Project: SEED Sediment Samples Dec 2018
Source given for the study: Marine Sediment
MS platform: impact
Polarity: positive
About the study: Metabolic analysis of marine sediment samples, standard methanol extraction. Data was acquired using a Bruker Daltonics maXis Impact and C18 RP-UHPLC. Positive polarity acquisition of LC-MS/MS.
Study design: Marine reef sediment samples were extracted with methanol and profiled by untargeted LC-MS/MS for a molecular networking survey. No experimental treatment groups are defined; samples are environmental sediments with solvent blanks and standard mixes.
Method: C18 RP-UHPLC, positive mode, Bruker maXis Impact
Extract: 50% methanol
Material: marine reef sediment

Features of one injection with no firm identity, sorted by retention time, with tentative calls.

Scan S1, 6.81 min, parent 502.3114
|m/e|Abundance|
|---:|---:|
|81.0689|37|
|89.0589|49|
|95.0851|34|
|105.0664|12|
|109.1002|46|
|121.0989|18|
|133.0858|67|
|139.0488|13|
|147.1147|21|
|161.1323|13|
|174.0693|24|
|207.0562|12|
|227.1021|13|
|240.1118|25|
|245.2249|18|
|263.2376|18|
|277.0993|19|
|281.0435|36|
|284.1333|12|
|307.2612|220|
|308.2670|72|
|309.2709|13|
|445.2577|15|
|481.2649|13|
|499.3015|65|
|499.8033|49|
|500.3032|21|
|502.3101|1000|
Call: Small ions: 161.1323 C12H17+, 133.0858 C6H13O3+, 95.0851 C7H11+. Often a marker: 133.0858 (polyethylene glycol unit); isomers are possible. No confident formula. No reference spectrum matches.

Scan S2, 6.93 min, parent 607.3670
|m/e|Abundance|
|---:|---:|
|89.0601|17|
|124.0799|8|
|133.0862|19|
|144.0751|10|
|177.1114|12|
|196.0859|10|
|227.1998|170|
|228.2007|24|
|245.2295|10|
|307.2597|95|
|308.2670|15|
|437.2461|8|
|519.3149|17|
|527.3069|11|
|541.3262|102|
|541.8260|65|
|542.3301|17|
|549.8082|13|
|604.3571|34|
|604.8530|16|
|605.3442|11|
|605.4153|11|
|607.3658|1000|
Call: Small ions: 133.0862 C6H13O3+, 89.0601 C4H9O2+. No confident formula. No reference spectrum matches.

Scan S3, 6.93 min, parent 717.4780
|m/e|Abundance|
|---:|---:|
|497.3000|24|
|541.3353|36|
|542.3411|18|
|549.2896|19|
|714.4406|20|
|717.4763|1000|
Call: Tentative composition C44H66N2O4P+. This scan alone may not settle the call.

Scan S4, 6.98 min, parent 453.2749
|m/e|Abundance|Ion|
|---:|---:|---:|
|89.0584|54||
|133.0844|46||
|174.0715|77||
|196.0846|70||
|218.0965|45|C16H12N+|
|227.1995|1000|C14H27O2+|
|228.2029|171||
|233.0687|40||
|450.2652|130||
|450.7672|83||
|453.2731|616||
Call: [M+H]+ of C27H36N2O4; best candidate, uncertain: Repaglinide, CCOc1cc(CC(=O)NC(CC(C)C)c2ccccc2N2CCCCC2)ccc1C(=O)O. This scan alone may not settle the call. Confidence 0.56.
Structure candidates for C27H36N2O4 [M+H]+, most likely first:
- Repaglinide, CCOc1cc(CC(=O)NC(CC(C)C)c2ccccc2N2CCCCC2)ccc1C(=O)O, p=0.56
- other, p=0.44

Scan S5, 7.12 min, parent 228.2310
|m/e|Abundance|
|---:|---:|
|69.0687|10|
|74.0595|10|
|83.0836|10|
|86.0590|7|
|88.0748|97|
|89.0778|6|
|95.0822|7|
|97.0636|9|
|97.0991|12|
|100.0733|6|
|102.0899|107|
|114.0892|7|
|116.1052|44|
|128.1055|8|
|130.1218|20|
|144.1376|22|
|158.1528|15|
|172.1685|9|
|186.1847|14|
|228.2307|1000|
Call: Precursor loses C3H6 to 186.1847. Small ions: 74.0595 C3H8NO+. No confident formula. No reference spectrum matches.

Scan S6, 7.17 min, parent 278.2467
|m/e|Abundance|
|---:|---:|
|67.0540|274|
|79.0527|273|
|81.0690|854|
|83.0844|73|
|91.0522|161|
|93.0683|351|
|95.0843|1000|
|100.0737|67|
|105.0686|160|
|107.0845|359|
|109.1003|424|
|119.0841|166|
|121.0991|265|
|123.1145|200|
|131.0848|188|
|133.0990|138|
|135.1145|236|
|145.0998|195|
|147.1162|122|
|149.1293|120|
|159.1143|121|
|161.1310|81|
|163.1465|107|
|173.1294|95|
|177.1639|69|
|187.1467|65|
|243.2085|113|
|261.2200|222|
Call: Tentative composition C18H32NO+. This scan alone may not settle the call.

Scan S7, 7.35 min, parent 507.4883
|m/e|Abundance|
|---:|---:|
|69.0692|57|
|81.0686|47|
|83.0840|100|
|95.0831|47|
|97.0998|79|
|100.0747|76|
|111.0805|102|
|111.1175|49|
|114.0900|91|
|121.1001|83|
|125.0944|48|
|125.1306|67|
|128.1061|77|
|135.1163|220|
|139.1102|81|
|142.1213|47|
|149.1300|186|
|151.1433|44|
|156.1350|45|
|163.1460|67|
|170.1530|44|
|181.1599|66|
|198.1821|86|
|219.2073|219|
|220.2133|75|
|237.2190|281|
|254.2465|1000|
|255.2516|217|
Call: Composition C32H63N2O2+; not identified further. This ion alone may not settle the call.

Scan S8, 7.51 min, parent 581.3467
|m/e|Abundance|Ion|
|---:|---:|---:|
|89.0578|66||
|93.0705|36|C7H9+|
|117.0512|33||
|133.0841|61||
|177.1091|48||
|227.2000|365|C14H27O2+|
|228.2048|52||
|307.2601|118|C18H36NaO2+|
|308.2667|52||
|558.0029|30||
|578.3688|71||
|579.3527|30||
|579.6738|36||
|581.3461|1000|precursor|
Call: Tentative composition C33H50NaO7+. This scan alone may not settle the call. Confidence 0.74.

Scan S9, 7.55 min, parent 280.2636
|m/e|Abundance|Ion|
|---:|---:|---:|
|67.0537|159|C5H7+|
|69.0696|194|C5H9+|
|79.0538|165|C6H7+|
|81.0695|678|C6H9+|
|83.0849|330|C6H11+|
|91.0538|200|C7H7+|
|93.0692|285|C7H9+|
|95.0847|1000|C7H11+|
|97.0644|127|C6H9O+|
|97.1005|241|C7H13+|
|100.0753|161|C5H10NO+|
|105.0689|327|C8H9+|
|107.0846|270|C8H11+|
|109.1001|623|C8H13+|
|114.0908|136|C6H12NO+|
|119.0849|290|C9H11+|
|121.1004|242|C9H13+|
|123.1158|253|C9H15+|
|133.1001|484|C10H13+|
|135.1155|172||
|137.1319|121|C10H17+|
|147.1162|344|C11H15+|
|149.1308|132||
|161.1315|258||
|163.1471|133|C12H19+|
|175.1474|137||
|245.2254|250|C18H29+ (loss of H2O + NH3)|
|263.2360|224|C18H31O+ (loss of NH3)|
Call: A weak lead: FA 18:2 amide, C18H33NO, [M+H]+. Confidence 0.56.

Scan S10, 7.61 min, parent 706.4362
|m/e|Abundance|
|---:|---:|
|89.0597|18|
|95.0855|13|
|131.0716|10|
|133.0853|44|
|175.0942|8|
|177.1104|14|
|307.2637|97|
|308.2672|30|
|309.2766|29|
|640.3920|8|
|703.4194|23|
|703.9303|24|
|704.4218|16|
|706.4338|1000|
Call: Small ions: 95.0855 C7H11+, 89.0597 C4H9O2+. Often a marker: 89.0597 (polyethylene glycol unit); isomers are possible. No confident formula. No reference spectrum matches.

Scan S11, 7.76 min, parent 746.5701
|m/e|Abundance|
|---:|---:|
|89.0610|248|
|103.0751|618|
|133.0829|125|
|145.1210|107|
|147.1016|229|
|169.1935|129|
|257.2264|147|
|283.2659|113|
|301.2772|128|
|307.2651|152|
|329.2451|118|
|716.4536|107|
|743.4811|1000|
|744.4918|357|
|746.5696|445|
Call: Small ions: 147.1016 C7H15O3+, 103.0751 C5H11O2+. No confident formula. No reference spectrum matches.

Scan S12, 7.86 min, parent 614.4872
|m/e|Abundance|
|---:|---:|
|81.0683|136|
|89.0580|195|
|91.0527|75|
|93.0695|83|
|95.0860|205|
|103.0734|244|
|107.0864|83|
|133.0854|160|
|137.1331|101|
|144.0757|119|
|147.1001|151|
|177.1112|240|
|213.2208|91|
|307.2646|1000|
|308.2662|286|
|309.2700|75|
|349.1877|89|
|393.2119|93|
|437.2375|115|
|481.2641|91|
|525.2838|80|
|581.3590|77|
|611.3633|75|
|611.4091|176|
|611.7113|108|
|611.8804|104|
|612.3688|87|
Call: Small ions: 133.0854 C6H13O3+, 95.0860 C7H11+, 93.0695 C7H9+. Often a marker: 133.0854 (polyethylene glycol unit); isomers are possible. No confident formula. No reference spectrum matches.

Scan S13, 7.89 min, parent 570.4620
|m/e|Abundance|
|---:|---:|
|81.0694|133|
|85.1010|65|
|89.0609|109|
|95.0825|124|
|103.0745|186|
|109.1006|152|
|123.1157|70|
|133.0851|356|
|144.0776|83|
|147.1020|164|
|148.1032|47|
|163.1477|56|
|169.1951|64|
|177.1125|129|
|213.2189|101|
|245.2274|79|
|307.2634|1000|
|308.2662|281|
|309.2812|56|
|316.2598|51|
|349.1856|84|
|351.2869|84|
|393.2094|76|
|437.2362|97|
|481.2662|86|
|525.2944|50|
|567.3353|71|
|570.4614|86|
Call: Small ions: 169.1951 C12H25+, 163.1477 C12H19+, 109.1006 C8H13+, 85.1010 C6H13+, 81.0694 C6H9+. No confident formula. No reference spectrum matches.

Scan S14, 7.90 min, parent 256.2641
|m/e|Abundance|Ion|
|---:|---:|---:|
|69.0691|6|C5H9+|
|71.0492|7|C4H7O+|
|71.0854|7|C5H11+|
|74.0599|14|C3H8NO+|
|81.0698|8|C6H9+|
|83.0850|9|C6H11+|
|85.1002|6|C6H13+|
|88.0752|119|C4H10NO+|
|95.0855|11|C7H11+|
|97.0640|6|C6H9O+|
|97.1006|9|C7H13+|
|100.0746|9|C5H10NO+|
|102.0907|121|C5H12NO+|
|103.0944|7||
|107.0845|7|C8H11+|
|109.1001|5|C8H13+|
|111.0795|5|C7H11O+|
|114.0901|5||
|116.1062|46|C6H14NO+|
|130.1223|25|C7H16NO+|
|144.1378|19|C8H18NO+|
|158.1539|18|C9H20NO+ (loss of C7H14)|
|172.1696|13|C10H22NO+ (loss of C6H12)|
|186.1841|14|C11H24NO+ (loss of C5H10)|
|200.2010|7|C12H26NO+ (loss of C4H8)|
|256.2637|1000|precursor|
Call: [M+H]+ of C16H33NO; probably Palmitamide, CCCCCCCCCCCCCCCC(N)=O or a near isomer. Likely class: Fatty Acyls. Confidence 0.75.
Structure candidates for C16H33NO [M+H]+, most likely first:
- Palmitamide, CCCCCCCCCCCCCCCC(N)=O, p=0.75
- other, p=0.25

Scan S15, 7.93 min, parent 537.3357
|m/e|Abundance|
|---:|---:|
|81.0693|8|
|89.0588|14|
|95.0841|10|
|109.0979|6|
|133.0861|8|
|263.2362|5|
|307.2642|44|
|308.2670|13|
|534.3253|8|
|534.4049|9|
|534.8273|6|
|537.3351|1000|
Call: Small ions: 133.0861 C6H13O3+, 81.0693 C6H9+. Often a marker: 133.0861 (polyethylene glycol unit); isomers are possible. No confident formula. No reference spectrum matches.

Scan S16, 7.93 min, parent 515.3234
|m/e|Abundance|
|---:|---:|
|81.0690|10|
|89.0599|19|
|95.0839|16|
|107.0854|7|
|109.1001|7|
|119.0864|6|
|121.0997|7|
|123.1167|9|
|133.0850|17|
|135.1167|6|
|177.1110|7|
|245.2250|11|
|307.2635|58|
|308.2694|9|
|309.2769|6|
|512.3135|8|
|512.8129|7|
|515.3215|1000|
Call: Small ions: 135.1167 C10H15+, 123.1167 C9H15+, 107.0854 C8H11+, 89.0599 C4H9O2+. Often a marker: 89.0599 (polyethylene glycol unit); isomers are possible. No confident formula. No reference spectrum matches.

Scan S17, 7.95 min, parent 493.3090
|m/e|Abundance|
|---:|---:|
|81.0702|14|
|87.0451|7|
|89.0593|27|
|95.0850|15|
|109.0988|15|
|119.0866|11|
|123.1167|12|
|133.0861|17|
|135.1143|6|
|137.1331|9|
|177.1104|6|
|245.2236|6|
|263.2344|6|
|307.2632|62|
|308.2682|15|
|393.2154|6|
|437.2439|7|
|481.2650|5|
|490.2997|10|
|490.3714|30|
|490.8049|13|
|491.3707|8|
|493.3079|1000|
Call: Small ions: 133.0861 C6H13O3+, 123.1167 C9H15+, 95.0850 C7H11+, 89.0593 C4H9O2+, 81.0702 C6H9+. Often a marker: 133.0861 (polyethylene glycol unit), 89.0593 (polyethylene glycol unit); isomers are possible. No confident formula. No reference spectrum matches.

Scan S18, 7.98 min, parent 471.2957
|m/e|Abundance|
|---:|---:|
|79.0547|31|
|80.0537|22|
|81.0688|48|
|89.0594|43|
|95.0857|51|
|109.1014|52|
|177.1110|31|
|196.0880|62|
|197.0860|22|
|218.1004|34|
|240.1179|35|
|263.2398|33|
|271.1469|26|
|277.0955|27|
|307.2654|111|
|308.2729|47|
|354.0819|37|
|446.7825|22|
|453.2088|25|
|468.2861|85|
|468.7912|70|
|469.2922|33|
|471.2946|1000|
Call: Tentative composition C25H43O8+. This scan alone may not settle the call.

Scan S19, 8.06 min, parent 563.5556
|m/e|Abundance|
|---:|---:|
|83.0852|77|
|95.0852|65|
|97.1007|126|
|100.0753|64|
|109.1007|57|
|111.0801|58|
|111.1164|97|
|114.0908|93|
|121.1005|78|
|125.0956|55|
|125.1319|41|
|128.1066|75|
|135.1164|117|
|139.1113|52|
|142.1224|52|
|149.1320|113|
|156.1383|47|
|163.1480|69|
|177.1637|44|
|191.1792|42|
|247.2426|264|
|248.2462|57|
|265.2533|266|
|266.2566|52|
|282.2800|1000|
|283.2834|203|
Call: Possibly a dimer of the ion at 282.2800. Small ions: 163.1480 C12H19+, 149.1320 C11H17+, 142.1224 C8H16NO+, 139.1113 C9H15O+, 135.1164 C10H15+, 128.1066 C7H14NO+, 125.0956 C8H13O+, 121.1005 C9H13+, 114.0908 C6H12NO+, 111.1164 C8H15+, 111.0801 C7H11O+, 109.1007 C8H13+, 100.0753 C5H10NO+, 97.1007 C7H13+, 95.0852 C7H11+, 83.0852 C6H11+. No confident formula. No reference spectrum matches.
